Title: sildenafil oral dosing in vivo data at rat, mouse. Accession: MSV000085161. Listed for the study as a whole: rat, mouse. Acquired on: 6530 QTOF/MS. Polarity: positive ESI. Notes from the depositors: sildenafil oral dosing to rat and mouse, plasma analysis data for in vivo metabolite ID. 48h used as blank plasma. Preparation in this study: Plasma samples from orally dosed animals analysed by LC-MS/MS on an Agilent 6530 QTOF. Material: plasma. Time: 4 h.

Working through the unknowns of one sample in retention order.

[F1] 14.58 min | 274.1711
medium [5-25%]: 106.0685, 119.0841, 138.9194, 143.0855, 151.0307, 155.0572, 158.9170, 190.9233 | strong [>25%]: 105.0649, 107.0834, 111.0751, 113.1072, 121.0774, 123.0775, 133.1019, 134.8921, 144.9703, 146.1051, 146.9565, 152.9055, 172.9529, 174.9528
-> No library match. No confident formula. By mass alone: 113.1072 C6H13N2+, 105.0649 C3H9N2O2+.

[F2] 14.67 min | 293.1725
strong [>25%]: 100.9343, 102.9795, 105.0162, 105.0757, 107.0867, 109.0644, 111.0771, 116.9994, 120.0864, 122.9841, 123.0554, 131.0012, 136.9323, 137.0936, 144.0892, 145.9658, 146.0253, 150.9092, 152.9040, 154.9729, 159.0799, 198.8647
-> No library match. No confident formula. By mass alone: 107.0867 C8H11+.

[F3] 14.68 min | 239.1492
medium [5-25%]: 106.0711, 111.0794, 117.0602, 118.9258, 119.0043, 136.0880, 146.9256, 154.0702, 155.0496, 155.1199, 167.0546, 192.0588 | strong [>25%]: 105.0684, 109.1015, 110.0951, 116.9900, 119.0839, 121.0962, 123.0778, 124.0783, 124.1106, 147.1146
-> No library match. No confident formula. By mass alone: 121.0962 C4H13N2O2+.

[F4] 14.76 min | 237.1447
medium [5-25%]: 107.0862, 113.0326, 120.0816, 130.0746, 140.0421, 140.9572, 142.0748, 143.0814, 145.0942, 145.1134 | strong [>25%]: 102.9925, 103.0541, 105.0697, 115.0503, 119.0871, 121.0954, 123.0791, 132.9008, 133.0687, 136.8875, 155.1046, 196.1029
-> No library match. No confident formula. By mass alone: 120.0816 C8H10N+.

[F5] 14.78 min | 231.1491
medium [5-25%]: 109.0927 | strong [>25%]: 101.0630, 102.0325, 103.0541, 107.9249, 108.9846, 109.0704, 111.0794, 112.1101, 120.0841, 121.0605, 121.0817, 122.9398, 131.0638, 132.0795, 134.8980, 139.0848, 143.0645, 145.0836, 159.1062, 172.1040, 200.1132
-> Tentative composition C14H19N2O+. Much of the strong signal is not assigned to this ion.

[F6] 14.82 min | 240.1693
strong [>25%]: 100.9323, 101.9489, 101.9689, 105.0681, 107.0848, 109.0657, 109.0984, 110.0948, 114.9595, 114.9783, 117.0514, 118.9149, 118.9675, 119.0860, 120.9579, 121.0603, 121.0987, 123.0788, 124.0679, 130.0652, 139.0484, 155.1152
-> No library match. No confident formula. By mass alone: 119.0860 C9H11+.

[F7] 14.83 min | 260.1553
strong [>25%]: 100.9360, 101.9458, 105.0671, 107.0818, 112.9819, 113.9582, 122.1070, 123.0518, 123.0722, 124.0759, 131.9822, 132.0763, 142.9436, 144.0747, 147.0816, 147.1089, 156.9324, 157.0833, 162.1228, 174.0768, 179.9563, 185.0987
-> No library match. No confident formula. By mass alone: 162.1228 C6H16N3O2+.

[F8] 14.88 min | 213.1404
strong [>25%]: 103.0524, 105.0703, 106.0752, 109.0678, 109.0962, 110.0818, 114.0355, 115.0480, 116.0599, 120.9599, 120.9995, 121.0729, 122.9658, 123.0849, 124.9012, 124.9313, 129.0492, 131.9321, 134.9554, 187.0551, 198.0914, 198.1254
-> Tentative composition C14H17N2+. The call may need more than this one scan. Much of the strong signal is not assigned to this ion.
